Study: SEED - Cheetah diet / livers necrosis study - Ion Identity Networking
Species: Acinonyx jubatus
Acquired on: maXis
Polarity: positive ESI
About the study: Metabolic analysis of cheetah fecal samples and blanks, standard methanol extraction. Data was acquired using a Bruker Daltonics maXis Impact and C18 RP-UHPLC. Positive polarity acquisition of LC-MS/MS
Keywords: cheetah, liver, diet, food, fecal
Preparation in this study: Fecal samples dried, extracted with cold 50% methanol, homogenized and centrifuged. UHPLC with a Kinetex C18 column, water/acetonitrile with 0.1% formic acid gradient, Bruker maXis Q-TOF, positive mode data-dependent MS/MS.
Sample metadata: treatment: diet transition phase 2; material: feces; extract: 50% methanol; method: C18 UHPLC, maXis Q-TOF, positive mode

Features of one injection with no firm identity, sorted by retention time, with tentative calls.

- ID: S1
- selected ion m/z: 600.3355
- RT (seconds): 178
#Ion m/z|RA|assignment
600.3427|73|
426.2355|86|
398.2388|80|
346.1823|212|
345.1765|1000|C14H25N4O6+
327.1670|49|
271.1454|82|
270.1448|335|
242.1508|136|
232.1256|59|
175.1095|179|C10H13N3+•
172.0764|59|
171.0756|566|C7H11N2O3+
157.0965|113|C7H13N2O2+
143.0823|94|
129.1021|69|C6H13N2O+
86.0578|50|
72.0805|68|C4H10N+
END
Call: C26H46N7O9+; most likely C26H45N7O9 as [M+H]+. No structure assigned. Confidence 0.80.

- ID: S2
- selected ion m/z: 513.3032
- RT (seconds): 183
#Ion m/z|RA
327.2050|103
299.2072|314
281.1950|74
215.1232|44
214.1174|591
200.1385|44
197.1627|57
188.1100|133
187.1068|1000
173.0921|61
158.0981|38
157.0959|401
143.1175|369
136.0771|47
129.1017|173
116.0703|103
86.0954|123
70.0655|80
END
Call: By mass alone: 116.0703 C5H10NO2+, 86.0954 C5H12N+, 70.0655 C4H8N+.

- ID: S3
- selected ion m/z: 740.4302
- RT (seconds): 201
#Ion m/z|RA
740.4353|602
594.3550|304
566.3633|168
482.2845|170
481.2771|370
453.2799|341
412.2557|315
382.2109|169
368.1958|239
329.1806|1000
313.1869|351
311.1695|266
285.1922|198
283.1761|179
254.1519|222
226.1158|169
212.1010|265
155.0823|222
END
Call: Not annotated.

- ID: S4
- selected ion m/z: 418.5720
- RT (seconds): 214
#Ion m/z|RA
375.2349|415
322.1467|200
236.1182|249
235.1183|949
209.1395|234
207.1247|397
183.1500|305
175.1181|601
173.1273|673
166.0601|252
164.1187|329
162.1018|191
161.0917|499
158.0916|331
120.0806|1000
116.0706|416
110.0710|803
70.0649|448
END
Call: By mass alone: 162.1018 C9H12N3+, 161.0917 C6H13N2O3+, 158.0916 C6H12N3O2+, 120.0806 C8H10N+, 116.0706 C5H10NO2+, 70.0649 C4H8N+. Possible markers: 120.0806 (phenylalanine immonium), 70.0649 (proline immonium).

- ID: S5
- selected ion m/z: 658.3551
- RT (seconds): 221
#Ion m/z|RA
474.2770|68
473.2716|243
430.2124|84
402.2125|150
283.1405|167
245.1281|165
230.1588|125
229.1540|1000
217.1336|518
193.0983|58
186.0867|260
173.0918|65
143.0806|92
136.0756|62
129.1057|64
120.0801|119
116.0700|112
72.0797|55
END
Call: By mass alone: 143.0806 C6H11N2O2+, 136.0756 C8H10NO+, 120.0801 C8H10N+, 116.0700 C5H10NO2+, 72.0797 C4H10N+.

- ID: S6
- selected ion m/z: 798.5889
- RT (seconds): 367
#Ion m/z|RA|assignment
447.2407|33|
414.2658|104|
413.2686|1000|C26H37O4+
410.7592|45|
410.2607|31|
409.3141|123|
408.3114|575|C24H42NO4+
374.2799|126|
373.2748|551|C27H35N+•
357.2748|77|
356.2614|96|
355.2643|397|
338.2557|63|
337.2530|135|C24H33O+
245.1600|31|
END
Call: Best ion formula, uncertain: C48H80NO8+. Another ion of the same compound would help confirm this. Confidence 0.66.

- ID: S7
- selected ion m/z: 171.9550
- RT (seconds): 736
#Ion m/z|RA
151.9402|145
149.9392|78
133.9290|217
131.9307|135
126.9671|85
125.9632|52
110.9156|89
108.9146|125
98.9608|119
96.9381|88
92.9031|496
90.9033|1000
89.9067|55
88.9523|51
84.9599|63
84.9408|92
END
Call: Likely inorganic or metal-containing ion. Confidence 0.65.
